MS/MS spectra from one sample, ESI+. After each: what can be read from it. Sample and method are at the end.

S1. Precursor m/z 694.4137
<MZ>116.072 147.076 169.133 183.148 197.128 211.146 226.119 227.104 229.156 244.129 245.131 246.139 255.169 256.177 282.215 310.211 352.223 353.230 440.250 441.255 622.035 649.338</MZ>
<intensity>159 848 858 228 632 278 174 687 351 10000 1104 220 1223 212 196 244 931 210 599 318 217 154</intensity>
<label>"" "C5H11N2O3+" "C9H17N2O+" "" "C10H17N2O2+" "" "" "" "" "" "" "" "C13H23N2O3+" "" "" "" "" "" "" "" "" ""</label>
Assignment: Ion C33H56N7O9+, likely [M+H]+ of C33H55N7O9; structure open. (p = 0.76). Retention 347 s.

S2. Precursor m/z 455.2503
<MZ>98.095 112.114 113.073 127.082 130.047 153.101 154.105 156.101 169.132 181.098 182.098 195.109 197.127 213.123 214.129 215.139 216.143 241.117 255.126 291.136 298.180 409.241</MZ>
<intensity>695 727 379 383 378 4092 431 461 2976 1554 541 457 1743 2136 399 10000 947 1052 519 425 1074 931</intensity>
<label>"C6H12N+" "" "" "" "" "C8H13N2O+" "" "C8H14NO2+" "C9H17N2O+" "" "" "" "C10H17N2O2+" "C10H17N2O3+" "" "" "" "C11H17N2O4+" "" "" "C19H24NO2+" "C20H33N4O5+"</label>
Assignment: Best ion formula, uncertain: C21H35N4O7+. (p = 0.66). Retention 360 s.

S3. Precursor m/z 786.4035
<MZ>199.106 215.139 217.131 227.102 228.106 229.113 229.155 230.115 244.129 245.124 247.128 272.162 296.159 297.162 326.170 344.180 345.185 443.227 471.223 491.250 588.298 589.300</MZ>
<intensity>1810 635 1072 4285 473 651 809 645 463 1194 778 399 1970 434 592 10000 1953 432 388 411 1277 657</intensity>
<label>"C9H15N2O3+" "" "" "C10H15N2O4+" "" "C5H17N4O6+" "" "" "C11H14N7+" "C9H17N4O4+" "" "" "C14H22N3O4+" "" "" "" "" "" "" "C29H35N2O5+" "" "C33H41N4O6+"</label>
Assignment: Ion C38H56N7O11+, likely [M+H]+ of C38H55N7O11; structure open. (p = 0.79). Retention 359 s.

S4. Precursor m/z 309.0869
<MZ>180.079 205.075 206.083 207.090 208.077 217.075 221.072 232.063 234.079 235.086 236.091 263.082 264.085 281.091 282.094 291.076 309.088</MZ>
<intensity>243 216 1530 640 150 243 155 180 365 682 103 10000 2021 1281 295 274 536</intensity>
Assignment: Ion formula C17H13N2O4+; adduct and structure open. This scan alone may not settle the call. Retention 376 s.

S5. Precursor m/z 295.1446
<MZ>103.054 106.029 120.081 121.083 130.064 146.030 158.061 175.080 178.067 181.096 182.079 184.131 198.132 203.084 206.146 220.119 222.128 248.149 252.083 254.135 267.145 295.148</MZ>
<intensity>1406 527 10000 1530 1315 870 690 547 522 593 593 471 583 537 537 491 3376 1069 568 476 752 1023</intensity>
<label>"C8H7+" "C6H4NO+" "C8H10N+" "" "C9H8N+" "" "" "" "" "C9H13N2O2+" "" "" "" "C16H11+" "" "" "" "" "" "" "" ""</label>
Assignment: Ion C18H19N2O2+, likely [M+H]+ of C18H18N2O2; structure open. This scan alone may not settle the call. (p = 0.76). Retention 362 s.

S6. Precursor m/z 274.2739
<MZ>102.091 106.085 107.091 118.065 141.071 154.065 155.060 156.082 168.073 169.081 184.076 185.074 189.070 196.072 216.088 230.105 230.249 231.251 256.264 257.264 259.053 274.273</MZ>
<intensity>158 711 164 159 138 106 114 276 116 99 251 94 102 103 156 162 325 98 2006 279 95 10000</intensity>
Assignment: Ion formula C16H36NO2+; adduct and structure open. This scan alone may not settle the call. Retention 369 s.

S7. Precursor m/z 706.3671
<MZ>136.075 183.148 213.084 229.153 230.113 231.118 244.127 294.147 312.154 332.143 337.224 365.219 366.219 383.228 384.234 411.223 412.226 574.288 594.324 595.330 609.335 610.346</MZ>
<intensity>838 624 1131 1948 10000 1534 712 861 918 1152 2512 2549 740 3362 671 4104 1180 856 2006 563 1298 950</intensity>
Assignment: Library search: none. Ranked ion formulas (unconfirmed): C37H53N3NaO9+ (score 0.10, explains 100%). Low-mass fragments fit 136.075 C8H10NO+. Retention 356 s.

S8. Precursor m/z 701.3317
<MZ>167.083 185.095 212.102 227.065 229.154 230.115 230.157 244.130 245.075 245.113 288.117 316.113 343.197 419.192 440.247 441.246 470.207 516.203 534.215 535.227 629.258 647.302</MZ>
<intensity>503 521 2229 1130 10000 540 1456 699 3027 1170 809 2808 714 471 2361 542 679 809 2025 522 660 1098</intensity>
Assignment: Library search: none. Ranked ion formulas (unconfirmed): C40H44F3N4O4+ (score 0.50, explains 96%); C43H43F2N4O3+ (score 0.37, explains 100%). Retention 376 s.

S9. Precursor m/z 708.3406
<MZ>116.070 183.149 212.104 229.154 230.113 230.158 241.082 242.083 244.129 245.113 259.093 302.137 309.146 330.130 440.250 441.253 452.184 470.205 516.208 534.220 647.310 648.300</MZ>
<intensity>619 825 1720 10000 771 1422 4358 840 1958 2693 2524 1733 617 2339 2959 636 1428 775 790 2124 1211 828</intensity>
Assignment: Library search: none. No confident formula. Low-mass fragments fit 116.070 C5H10NO2+. Retention 376 s.

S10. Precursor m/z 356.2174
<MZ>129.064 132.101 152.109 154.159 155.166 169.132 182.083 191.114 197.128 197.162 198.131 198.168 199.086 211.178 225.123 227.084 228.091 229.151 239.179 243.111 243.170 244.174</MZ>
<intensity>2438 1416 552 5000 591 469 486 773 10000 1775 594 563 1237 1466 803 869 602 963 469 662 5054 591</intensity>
<label>"" "C6H14NO2+" "" "C10H20N+" "" "C9H17N2O+" "" "" "C10H17N2O2+" "" "" "" "" "" "C11H17N2O3+" "" "" "" "" "C14H15N2O2+" "C12H23N2O3+" ""</label>
Assignment: Best ion formula, uncertain: C17H30N3O5+. (p = 0.66). Retention 333 s.

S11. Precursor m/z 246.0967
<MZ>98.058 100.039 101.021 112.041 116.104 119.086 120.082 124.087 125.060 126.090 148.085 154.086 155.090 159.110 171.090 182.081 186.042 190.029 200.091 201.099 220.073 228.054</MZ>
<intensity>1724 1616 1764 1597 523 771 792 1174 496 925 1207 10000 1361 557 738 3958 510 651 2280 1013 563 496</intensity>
<label>"" "C4H6NO2+" "" "" "" "C9H11+" "" "" "C7H9O2+" "" "" "C8H12NO2+" "" "" "" "" "" "" "C9H14NO4+" "" "" ""</label>
Assignment: Best ion formula, uncertain: C10H16NO6+. This scan alone may not settle the call. (p = 0.84). Retention 357 s.

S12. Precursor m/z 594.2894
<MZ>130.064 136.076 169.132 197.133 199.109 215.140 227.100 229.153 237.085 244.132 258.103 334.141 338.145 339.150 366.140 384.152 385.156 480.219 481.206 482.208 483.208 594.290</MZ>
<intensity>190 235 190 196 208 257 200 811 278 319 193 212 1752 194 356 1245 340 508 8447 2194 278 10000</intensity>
<label>"" "" "" "" "" "" "" "C11H21N2O3+" "" "" "" "" "" "" "" "" "" "C23H31N5NaO5+" "" "" "" "precursor"</label>
Assignment: Best ion formula, uncertain: C29H41N5NaO7+. (p = 0.75). Retention 355 s.

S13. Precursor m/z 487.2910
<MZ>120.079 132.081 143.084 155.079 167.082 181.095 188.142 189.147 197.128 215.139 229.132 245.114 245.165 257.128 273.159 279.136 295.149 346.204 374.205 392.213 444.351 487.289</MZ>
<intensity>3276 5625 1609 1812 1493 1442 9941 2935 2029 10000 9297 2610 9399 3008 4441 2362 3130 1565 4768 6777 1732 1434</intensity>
<label>"C8H10N+" "C9H10N+" "" "" "" "" "C13H18N+" "" "C10H17N2O2+" "" "C14H17N2O+" "C13H15N3O2+•" "" "C15H17N2O2+" "C16H21N2O2+" "C19H19O2+" "" "" "C20H28N3O4+" "" "" "precursor"</label>
Assignment: Ion C26H39N4O5+, likely [M+H]+ of C26H38N4O5; structure open. This scan alone may not settle the call. (p = 0.73). Retention 360 s.

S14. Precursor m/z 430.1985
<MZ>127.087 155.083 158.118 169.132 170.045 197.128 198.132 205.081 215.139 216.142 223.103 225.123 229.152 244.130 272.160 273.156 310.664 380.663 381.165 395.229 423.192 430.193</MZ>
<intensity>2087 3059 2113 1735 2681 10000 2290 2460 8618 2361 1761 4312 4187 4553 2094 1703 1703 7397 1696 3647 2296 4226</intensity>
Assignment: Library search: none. No confident formula. Retention 330 s.

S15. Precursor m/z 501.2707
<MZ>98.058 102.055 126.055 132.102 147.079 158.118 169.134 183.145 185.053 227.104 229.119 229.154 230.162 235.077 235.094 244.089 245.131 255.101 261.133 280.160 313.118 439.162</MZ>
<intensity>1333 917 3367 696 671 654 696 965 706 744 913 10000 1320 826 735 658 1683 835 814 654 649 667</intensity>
<label>"" "C4H8NO2+" "C6H8NO2+" "C6H14NO2+" "" "" "" "" "" "" "" "C11H21N2O3+" "" "" "C13H15O4+" "" "C19H17+" "C16H15O3+" "" "" "C17H17N2O4+" ""</label>
Assignment: Best ion formula, uncertain: C26H37N4O6+. This scan alone may not settle the call. (p = 0.74). Retention 371 s.

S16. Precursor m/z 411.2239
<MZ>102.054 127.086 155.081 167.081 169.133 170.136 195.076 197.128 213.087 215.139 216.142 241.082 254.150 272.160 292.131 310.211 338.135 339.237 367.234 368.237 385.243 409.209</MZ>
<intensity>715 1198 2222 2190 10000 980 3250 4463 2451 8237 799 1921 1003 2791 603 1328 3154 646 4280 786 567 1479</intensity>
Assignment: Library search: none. No confident formula. Low-mass fragments fit 169.133 C9H17N2O+, 167.081 C8H11N2O2+, 155.081 C7H11N2O2+, 127.086 C6H11N2O+, 102.054 C4H8NO2+. Retention 327 s.

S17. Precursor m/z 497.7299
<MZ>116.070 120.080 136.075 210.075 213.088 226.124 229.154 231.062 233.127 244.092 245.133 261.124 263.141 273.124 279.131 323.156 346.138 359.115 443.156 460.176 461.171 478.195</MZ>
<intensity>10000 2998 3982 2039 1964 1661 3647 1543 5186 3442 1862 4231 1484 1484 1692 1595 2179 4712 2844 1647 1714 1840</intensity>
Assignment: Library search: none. No confident formula. Low-mass fragments fit 120.080 C8H10N+, 116.070 C5H10NO2+. Retention 373 s.

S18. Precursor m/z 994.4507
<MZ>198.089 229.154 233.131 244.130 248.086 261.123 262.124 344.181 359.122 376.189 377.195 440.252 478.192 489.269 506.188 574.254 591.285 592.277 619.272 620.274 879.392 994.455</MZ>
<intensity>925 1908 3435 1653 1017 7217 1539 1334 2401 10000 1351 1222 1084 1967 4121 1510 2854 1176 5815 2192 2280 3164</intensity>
<label>"" "C11H21N2O3+" "C18H17+" "" "C8H14N3O6+" "" "" "C16H22N7O2+" "" "" "" "" "" "" "" "" "" "" "" "" "C38H57N9O15+•" "precursor"</label>
Assignment: Best ion formula, uncertain: C47H64N9O15+. (p = 0.61). Retention 375 s.

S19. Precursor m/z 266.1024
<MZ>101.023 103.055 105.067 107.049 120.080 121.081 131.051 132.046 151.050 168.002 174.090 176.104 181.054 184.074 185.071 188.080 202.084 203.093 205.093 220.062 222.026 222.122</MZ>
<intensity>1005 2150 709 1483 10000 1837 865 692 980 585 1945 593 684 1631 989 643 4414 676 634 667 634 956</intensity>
<label>"C4H5O3+" "" "" "C7H7O+" "C8H10N+" "" "" "" "" "" "C11H12NO+" "" "" "C12H10NO+" "" "" "" "" "" "" "" ""</label>
Assignment: Ion C13H16NO5+, likely [M+H]+ of C13H15NO5; structure open. This scan alone may not settle the call. (p = 0.77). Retention 365 s.
Candidates for C13H15NO5 [M+H]+, with the chance of each: 0.34 N-succinyl-phenylalanine, O=C(O)CCC(=O)NC(Cc1ccccc1)C(=O)O; 0.04 CC(C(=O)O)C(=O)NC(Cc1ccccc1)C(=O)O; 0.62 not listed

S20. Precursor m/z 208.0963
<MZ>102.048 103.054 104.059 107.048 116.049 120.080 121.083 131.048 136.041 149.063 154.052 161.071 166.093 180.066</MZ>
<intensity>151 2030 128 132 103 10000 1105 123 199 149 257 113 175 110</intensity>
<label>"" "C8H7+" "" "" "" "C8H10N+ phenylalanine immonium" "" "" "" "" "" "" "" ""</label>
Assignment: [M+H]+ of C11H13NO3, probably N-acetylphenylalanine, CC(=O)NC(Cc1ccccc1)C(=O)O. Likely class: Carboxylic acids and derivatives. (p = 0.90). Retention 348 s.
Candidates for C11H13NO3 [M+H]+, with the chance of each: 0.90 N-acetylphenylalanine, CC(=O)NC(Cc1ccccc1)C(=O)O; 0.10 not listed

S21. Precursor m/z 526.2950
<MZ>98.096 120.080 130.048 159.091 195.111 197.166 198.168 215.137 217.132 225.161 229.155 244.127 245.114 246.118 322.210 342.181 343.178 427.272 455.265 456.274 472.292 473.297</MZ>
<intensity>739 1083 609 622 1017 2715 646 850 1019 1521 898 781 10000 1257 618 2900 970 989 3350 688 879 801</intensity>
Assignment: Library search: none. No confident formula. Low-mass fragments fit 159.091 C10H11N2+, 120.080 C8H10N+, 98.096 C6H12N+. Retention 365 s.

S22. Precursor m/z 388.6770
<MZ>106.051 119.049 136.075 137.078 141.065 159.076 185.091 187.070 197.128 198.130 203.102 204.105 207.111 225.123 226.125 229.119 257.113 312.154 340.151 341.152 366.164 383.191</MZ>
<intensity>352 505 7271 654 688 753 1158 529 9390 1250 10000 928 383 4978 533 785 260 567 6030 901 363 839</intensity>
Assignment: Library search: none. No confident formula. Low-mass fragments fit 159.076 C6H11N2O3+, 141.065 C6H9N2O2+, 136.075 C8H10NO+. Retention 343 s.

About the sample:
Sample origin: Cutibacterium acnes
MS platform: maXis
Medium: BHI broth, anaerobic
Strain: KPA171202
Time: day 9
Extract: methanol-water (4:1)
Material: culture supernatant
Treatment: monoculture
Project: C.acnes and S.aureus BHI coculture
